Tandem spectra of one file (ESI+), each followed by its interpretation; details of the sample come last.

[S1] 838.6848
'184.073','1'
'201.165','1' [C15H21+]
'203.182','1'
'257.220','1'
'267.214','1'
'269.227','1' [C20H29+]
'285.223','1' [C20H29O+]
'287.237','1' [C20H31O+]
'311.260','1' [C19H35O3+]
'337.275','2' [C21H37O3+]
'339.287','1'
'493.425','6' [C31H57O4+]
'517.426','10' [C33H57O4+]
'519.441','13' [C33H59O4+]
'539.408','1' [C35H55O4+]
'541.424','3' [C35H57O4+]
'543.446','2' [C35H59O4+]
'547.461','1'
'567.440','1' [C37H59O4+]
'571.477','1' [C37H63O4+]
'595.465','1'
'597.476','1'
'597.497','1'
'599.507','1' [C39H67O4+]
'621.493','4' [C41H65O4+]
'623.504','7' [C41H67O4+]
'625.522','1' [C41H69O4+]
'641.500','1'
'761.510','4'
'773.547','2'
'779.614','1' [C50H83O6+ (C3H9N lost)]
'791.555','3'
'820.553','1'
'821.670','5' [C53H89O6+ (NH3 lost)]
'836.024','1'
'838.693','100' [precursor]
-> Ion formula probably C53H92NO6+. This spectrum alone may not be enough to confirm it. It comes off at 9.4 min.

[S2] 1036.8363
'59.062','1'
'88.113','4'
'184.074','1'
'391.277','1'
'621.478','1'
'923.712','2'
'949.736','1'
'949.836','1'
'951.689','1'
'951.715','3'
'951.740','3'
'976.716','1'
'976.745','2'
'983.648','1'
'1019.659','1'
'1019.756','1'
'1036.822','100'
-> Fragments with one fitting formula: 88.113 C5H14N+, 59.062 C2H7N2+. It comes off at 9.8 min.

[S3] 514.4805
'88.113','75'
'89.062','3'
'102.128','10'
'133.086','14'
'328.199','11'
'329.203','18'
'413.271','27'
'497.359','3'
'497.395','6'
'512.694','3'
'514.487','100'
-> Fragments with one fitting formula: 102.128 C6H16N+, 88.113 C5H14N+. It comes off at 9.7 min.

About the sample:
Source: Rattus norvegicus
Treatment: untrained control
Strain: low capacity runner (LCR)
Material: plasma
Sex: Male
Time: 4 week of age
Method: RP LC-QTOF
Study: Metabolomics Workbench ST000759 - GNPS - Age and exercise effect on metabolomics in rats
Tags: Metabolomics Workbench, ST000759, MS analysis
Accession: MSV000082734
